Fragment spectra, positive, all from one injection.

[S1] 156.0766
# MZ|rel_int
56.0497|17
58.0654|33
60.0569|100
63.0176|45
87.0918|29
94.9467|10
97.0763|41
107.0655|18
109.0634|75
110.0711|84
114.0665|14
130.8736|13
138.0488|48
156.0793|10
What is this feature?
[M+H]+ of C6H9N3O2, probably histidine, NC(Cc1c[nH]cn1)C(=O)O. The spectrum may be mixed. Observed at 861 s. Energy setting: 40.
Peaks:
- 56.0497 C3H6N+
- 58.0654 C3H8N+ (C3H2N2O2 lost)
- 97.0763 C5H9N2+ (CHNO2 lost)
- 109.0634 C5H7N3+•
- 110.0711 C5H8N3+ histidine immonium
- 114.0665 C4H8N3O+ (C2H2O lost)
Ranked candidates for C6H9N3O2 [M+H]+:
- 80% histidine, NC(Cc1c[nH]cn1)C(=O)O
- 20% not listed

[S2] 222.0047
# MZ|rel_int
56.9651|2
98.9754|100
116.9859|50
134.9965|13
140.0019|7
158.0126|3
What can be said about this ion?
Reads as calcium adduct ion (CaC5H10O7+). The spectrum may be mixed. Observed at 398 s. Energy setting: 40.

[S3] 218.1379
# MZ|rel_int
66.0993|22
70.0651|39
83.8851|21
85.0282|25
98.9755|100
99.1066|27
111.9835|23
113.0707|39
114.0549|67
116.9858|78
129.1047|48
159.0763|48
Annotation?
Ion formula C10H20NO4+; adduct and structure open. This scan alone may not settle the call. Some main peaks are unassigned, so the spectrum may be mixed. Observed at 469 s. Energy setting: 40.

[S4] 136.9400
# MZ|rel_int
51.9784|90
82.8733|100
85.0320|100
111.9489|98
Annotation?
Likely inorganic or metal-containing ion. Observed at 108 s. Energy setting: 40.

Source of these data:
Organism or sample type: Mus musculus
Mass spectrometer: Thermo Q Exactive Orbitrap
Sample metadata: treatment: vehicle (saline, oral gavage); material: tumor interstitial fluid (pancreatic ductal adenocarcinoma); time: 2 hours after treatment; chromatography: HILIC; XBridge Amide (100 x 4.6mm,3.5um)
Dataset: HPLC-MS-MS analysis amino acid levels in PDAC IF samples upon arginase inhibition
